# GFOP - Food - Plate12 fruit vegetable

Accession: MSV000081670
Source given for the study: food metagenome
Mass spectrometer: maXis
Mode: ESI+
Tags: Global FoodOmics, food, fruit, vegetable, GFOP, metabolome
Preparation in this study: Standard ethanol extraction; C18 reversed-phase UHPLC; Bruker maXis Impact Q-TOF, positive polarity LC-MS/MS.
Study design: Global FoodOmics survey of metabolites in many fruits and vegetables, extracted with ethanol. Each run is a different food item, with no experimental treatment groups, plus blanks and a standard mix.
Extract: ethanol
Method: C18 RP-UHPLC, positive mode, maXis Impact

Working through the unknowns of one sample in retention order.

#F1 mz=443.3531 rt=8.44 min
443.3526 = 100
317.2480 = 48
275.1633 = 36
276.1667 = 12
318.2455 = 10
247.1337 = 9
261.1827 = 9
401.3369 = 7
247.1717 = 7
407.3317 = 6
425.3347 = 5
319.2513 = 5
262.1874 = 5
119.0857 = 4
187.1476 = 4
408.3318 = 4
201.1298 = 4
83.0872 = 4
Mass differences fit 2 H2O to 407.3317. Small ions: 119.0857 C9H11+. Ranked ion formulas (unconfirmed): C29H47O3+, score 0.20. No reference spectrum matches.

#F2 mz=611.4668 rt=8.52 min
611.4691 = 100 = C39H63O5+ precursor
259.2044 = 56 = C18H27O+
609.2706 = 55
335.2590 = 51 = C21H35O3+
133.1012 = 28 = C10H13+
147.1161 = 23 = C11H15+
333.2433 = 20 = C21H33O3+
121.1006 = 20 = C9H13+
161.1308 = 20
135.1164 = 19 = C10H15+
173.1315 = 16 = C13H17+
260.2100 = 16
119.0857 = 14 = C9H11+
95.0857 = 14 = C7H11+
159.1169 = 13 = C12H15+
109.1020 = 13
336.2610 = 11
107.0838 = 11
Ion C39H63O5+, likely [M+H]+ of C39H62O5; structure open. Likely class: Glycerolipids.

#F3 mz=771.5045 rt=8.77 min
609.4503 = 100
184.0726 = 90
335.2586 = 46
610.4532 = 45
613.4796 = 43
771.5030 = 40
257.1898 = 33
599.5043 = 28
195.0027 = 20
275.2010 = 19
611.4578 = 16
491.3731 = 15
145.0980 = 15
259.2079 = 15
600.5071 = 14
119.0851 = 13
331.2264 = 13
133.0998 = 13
Mass differences fit C6H10O5 to 609.4503. Small ions: 119.0851 C9H11+. Formula: undetermined. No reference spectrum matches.

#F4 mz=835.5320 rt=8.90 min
575.5038 = 100 = C37H67O4+
576.5068 = 43
573.4880 = 42 = C37H65O4+
184.0733 = 27 = C9H12O4+•
574.4910 = 18
577.5090 = 8
239.2358 = 8 = C16H31O+
313.2742 = 7 = C19H37O3+
263.2348 = 4
832.5305 = 3
95.0861 = 3
121.1014 = 3
109.1011 = 2
337.2749 = 2
185.0754 = 2
137.1319 = 2
261.2227 = 2
833.5311 = 2
Tentatively the lipid PI 34:2 (C43H79O13P, [M+H]+).

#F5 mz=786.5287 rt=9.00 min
184.0730 = 100 = C5H15NO4P+
599.5035 = 87 = C39H67O4+
600.5056 = 30
786.5262 = 12 = C42H77NO10P+ precursor
601.5114 = 10
185.0776 = 6
335.2554 = 6
183.0419 = 5 = C5H12O5P+
597.4847 = 3
265.2526 = 3
339.2880 = 3
263.2365 = 3
273.1858 = 3
149.1301 = 2
573.4904 = 2
313.2706 = 2
609.4539 = 2
109.1014 = 2
Ion C42H77NO10P+, likely [M+H]+ of C42H76NO10P; structure open. Likely class: Glycerophospholipids.

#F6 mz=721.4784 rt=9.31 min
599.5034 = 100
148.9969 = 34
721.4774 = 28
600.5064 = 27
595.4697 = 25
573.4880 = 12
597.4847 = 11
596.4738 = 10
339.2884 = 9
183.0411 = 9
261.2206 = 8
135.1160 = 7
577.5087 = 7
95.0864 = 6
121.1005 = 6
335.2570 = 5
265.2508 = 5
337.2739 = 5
Ion formula probably C39H71NaO8P+.

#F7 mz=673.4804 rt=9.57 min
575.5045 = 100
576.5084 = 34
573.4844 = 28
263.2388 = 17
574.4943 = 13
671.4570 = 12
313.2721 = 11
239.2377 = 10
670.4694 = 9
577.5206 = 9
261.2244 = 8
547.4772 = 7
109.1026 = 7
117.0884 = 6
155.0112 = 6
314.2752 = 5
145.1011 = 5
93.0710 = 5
Mass differences fit H3PO4 to 575.5045. Small ions: 145.1011 C11H13+. Formula: undetermined. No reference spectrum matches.

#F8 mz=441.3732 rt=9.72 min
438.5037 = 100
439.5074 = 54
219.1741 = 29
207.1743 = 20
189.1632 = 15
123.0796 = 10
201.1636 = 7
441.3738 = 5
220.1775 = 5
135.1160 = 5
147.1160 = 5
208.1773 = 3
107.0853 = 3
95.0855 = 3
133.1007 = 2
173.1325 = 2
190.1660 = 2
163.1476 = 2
Ion C30H49O2+, likely [M+H]+ of C30H48O2; structure open. Some main peaks are unassigned, so the spectrum may be mixed.

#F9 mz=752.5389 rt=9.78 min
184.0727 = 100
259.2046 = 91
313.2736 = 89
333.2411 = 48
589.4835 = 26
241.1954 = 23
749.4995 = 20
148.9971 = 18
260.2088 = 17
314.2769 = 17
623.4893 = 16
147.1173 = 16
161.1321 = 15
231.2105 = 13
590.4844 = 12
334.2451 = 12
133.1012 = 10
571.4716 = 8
Small ions: 161.1321 C12H17+, 147.1173 C11H15+, 133.1012 C10H13+. Formula: undetermined. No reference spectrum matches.

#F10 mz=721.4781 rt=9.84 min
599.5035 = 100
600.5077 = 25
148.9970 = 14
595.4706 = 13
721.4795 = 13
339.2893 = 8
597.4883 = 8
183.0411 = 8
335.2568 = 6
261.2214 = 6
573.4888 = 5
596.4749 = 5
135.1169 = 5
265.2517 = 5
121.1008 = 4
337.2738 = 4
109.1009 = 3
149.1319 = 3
Ion formula probably C39H71NaO8P+.

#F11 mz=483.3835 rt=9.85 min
219.1738 = 100 = C15H23O+
189.1633 = 84 = C14H21+
123.0799 = 31 = C8H11O+
201.1630 = 30 = C15H21+
147.1165 = 19 = C11H15+
220.1771 = 17
190.1661 = 13
483.3823 = 12 = C32H51O3+ precursor
173.1335 = 10
119.0844 = 9 = C9H11+
191.1787 = 6 = C14H23+
133.1002 = 5 = C10H13+
423.3633 = 5 = C30H47O+ (C2H4O2 lost)
135.0786 = 5
135.1163 = 5 = C10H15+
95.0864 = 5
202.1667 = 5
145.1026 = 5
Ion C32H51O3+, likely [M+H]+ of C32H50O3; structure open.

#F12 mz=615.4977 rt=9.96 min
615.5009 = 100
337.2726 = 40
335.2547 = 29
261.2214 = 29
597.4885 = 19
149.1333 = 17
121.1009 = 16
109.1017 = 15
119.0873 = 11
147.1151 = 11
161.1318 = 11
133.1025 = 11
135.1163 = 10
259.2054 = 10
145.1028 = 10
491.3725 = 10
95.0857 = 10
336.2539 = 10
Mass differences fit H2O to 597.4885. Small ions: 161.1318 C12H17+, 135.1163 C10H15+, 121.1009 C9H13+, 109.1017 C8H13+, 95.0857 C7H11+. Formula: undetermined. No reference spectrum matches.

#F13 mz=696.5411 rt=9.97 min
573.4875 = 100 = C37H65O4+
574.4907 = 31
313.2737 = 12 = C19H37O3+
262.2526 = 11 = C18H32N+
261.2206 = 8 = C18H29O+
183.0409 = 7
239.2371 = 6 = C16H31O+
135.1166 = 5 = C10H15+
335.2570 = 5 = C21H35O3+
575.4918 = 4
317.2479 = 4
95.0857 = 3
121.1007 = 3
109.1021 = 3
149.1326 = 3
516.4778 = 2
133.1012 = 2
263.2527 = 2
Ion formula probably C40H74NO8+.

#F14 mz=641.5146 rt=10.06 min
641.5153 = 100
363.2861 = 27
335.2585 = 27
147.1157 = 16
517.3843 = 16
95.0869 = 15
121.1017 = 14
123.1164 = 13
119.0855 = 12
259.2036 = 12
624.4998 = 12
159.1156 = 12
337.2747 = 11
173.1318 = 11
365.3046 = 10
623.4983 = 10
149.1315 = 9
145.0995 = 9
Small ions: 173.1318 C13H17+, 149.1315 C11H17+, 147.1157 C11H15+, 123.1164 C9H15+, 121.1017 C9H13+, 119.0855 C9H11+. Formula: undetermined. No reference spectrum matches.

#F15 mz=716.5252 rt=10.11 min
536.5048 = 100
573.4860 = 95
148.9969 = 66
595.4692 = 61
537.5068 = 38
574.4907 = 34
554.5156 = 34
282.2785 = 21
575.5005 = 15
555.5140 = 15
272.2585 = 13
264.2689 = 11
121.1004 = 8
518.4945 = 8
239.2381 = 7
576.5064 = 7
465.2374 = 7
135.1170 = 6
Small ions: 135.1170 C10H15+, 121.1004 C9H13+. Formula: undetermined. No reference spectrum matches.

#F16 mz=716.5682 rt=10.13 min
536.5042 = 100 = C34H66NO3+
573.4875 = 86 = C37H65O4+
148.9969 = 65
595.4722 = 59
537.5074 = 45
554.5150 = 34 = C34H68NO4+
574.4903 = 28
282.2785 = 22 = C18H36NO+
272.2586 = 13 = C16H34NO2+
264.2684 = 12 = C18H34N+
575.4992 = 12 = C37H67O4+
555.5153 = 11
465.2384 = 10
538.5126 = 10
167.0084 = 8
239.2379 = 6
313.2783 = 6
518.4944 = 5 = C34H64NO2+
Ion formula probably C40H78NO9+.

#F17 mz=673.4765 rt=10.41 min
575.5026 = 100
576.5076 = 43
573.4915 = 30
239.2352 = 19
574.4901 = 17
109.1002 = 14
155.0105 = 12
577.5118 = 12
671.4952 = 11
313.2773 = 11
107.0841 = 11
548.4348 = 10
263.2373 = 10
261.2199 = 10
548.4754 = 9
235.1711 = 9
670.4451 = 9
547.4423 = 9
Small ions: 109.1002 C8H13+. Formula: undetermined. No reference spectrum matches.

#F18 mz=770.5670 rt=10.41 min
599.5045 = 100
184.0743 = 84
195.0026 = 58
600.5085 = 45
573.4852 = 20 = C37H65O4+
335.2578 = 16 = C21H35O3+
311.2602 = 12 = C22H33N+•
183.0418 = 12 = C5H12O5P+
601.5156 = 12 = C39H69O4+
574.4873 = 11
339.2906 = 10 = C24H37N+•
597.4909 = 10
519.2979 = 10
647.4971 = 8 = C36H72O7P+
575.4988 = 8
337.2731 = 7 = C21H37O3+
148.9977 = 7
261.2211 = 7 = C18H29O+
Ion formula probably C43H81NO8P+.

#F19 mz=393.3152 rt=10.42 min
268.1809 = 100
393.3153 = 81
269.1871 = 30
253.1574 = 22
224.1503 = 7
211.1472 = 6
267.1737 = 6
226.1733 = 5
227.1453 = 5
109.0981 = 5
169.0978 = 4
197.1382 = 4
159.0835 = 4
Ranked ion formulas (unconfirmed): C28H41O+, score 0.86. Assuming C28H41O+: assigned ions: 267.1737 C19H23O+, 253.1574 C18H21O+, 211.1472 C16H19+. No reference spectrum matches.

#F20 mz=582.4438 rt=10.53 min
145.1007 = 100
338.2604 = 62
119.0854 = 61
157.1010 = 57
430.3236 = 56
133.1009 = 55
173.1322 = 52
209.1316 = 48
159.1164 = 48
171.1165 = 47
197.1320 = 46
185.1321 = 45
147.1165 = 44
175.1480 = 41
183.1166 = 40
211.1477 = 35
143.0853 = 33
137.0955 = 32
Small ions: 173.1322 C13H17+, 171.1165 C13H15+, 159.1164 C12H15+, 157.1010 C12H13+, 147.1165 C11H15+, 145.1007 C11H13+, 143.0853 C11H11+, 133.1009 C10H13+, 119.0854 C9H11+. Formula: undetermined. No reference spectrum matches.

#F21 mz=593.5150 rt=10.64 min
313.2734 = 100 = C19H37O3+
337.2740 = 72 = C21H37O3+
314.2765 = 22
575.5041 = 21 = C37H67O4+ (H2O lost)
338.2780 = 18
263.2366 = 11 = C18H31O+
245.2251 = 8 = C18H29+
576.5063 = 8
95.0858 = 6 = C7H11+
239.2359 = 5 = C16H31O+
81.0700 = 5 = C6H9+
135.1174 = 4 = C10H15+
121.0994 = 4
257.2490 = 4
109.1014 = 4 = C8H13+
147.1162 = 3
123.1171 = 3
264.2377 = 3
Ion formula probably C37H69O5+.

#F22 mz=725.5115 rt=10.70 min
599.5041 = 100 = C39H67O4+
600.5067 = 47
597.4869 = 20
601.5102 = 9
183.0413 = 9 = C5H12O5P+
722.4811 = 8
598.4911 = 7
596.4733 = 7
261.2211 = 7 = C18H29O+
339.2891 = 7 = C21H39O3+
335.2586 = 7 = C21H35O3+
148.9971 = 7
265.2519 = 5 = C18H33O+
121.1005 = 5 = C9H13+
95.0859 = 5 = C7H11+
135.1166 = 5 = C10H15+
337.2732 = 4 = C21H37O3+
149.1325 = 4 = C11H17+
Ion C41H74O8P+, likely [M+H]+ of C41H73O8P; structure open.
Candidates for C41H73O8P [M+H]+, with the chance of each: 0.30 CCCCCC=CCC=CCCCCCCCC(=O)OCC(COP(=O)(O)OCC)OC(=O)CCCCCCCC=CCC=CCCCCC | 0.09 CCC=CCC=CCC=CCCCCCCCCCC(=O)OC(COC(=O)CCCCCCCC=CCCCCCC)COP(=O)(O)OCC | 0.61 none of these

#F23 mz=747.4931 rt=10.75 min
148.9970 = 100 = C2H7NaO4P+
747.4946 = 83 = C41H73NaO8P+ precursor
621.4847 = 66
573.4868 = 43
625.5196 = 31
622.4884 = 31
599.5020 = 30
561.4855 = 22
745.4804 = 21
574.4929 = 18
619.4695 = 14
600.5076 = 12
575.5007 = 12
465.2390 = 11
167.0091 = 11
562.4911 = 11
626.5192 = 10
623.4966 = 9 = C39H68NaO4+
Likely CCCCCC=CCC=CCCCCCCCC(=O)OCC(COP(=O)(O)OCC)OC(=O)CCCCCCCC=CCC=CCCCCC or a close isomer (C41H73O8P, [M+Na]+). Likely class: Glycerophospholipids.
Candidates for C41H73O8P [M+Na]+, with the chance of each: 0.17 CCCCCC=CCC=CCCCCCCCC(=O)OCC(COP(=O)(O)OCC)OC(=O)CCCCCCCC=CCC=CCCCCC | 0.12 CCCCCC=CCC=CCC=CCC=CCCCC(=O)OC(COC(=O)CCCCCCCCCCCCCCC)COP(=O)(O)OCC | 0.06 CCC=CCC=CCC=CCC=CCCC(=O)OC(COC(=O)CCCCCCCCCCCCCCCCCCC)COP(=O)(O)OCC | 0.65 none of these

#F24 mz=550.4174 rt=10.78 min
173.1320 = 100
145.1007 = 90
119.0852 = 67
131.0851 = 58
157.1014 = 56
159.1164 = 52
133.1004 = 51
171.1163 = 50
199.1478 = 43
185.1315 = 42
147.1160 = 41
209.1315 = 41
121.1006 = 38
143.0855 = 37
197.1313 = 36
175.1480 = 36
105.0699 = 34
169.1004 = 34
Small ions: 173.1320 C13H17+, 171.1163 C13H15+, 169.1004 C13H13+, 159.1164 C12H15+, 157.1014 C12H13+, 147.1160 C11H15+, 145.1007 C11H13+, 143.0855 C11H11+, 133.1004 C10H13+, 131.0851 C10H11+, 121.1006 C9H13+, 119.0852 C9H11+, 105.0699 C8H9+. Formula: undetermined. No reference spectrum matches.

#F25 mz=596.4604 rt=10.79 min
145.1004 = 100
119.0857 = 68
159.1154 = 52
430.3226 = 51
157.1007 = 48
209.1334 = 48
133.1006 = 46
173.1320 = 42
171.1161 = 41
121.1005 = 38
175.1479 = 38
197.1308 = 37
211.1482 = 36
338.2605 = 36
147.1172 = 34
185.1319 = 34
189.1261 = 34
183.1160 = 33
Small ions: 173.1320 C13H17+, 171.1161 C13H15+, 157.1007 C12H13+, 147.1172 C11H15+, 145.1004 C11H13+, 133.1006 C10H13+, 121.1005 C9H13+, 119.0857 C9H11+. Formula: undetermined. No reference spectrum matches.
